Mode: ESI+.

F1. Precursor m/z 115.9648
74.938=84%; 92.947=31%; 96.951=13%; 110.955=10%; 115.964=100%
Likely inorganic or metal-containing ion. This scan alone may not settle the call. tR 720 s.

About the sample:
Source: Citrus sinensis
Mass spectrometer: maXis 4G
Preparation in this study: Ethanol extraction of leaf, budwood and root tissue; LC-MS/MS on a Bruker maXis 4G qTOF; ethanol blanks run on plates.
Strain: Hamlin scion
Extract: ethanol
Setting: orchard grove
Material: Budwood
Genotype: rootstock Swingle
Disease rating: 1
Title: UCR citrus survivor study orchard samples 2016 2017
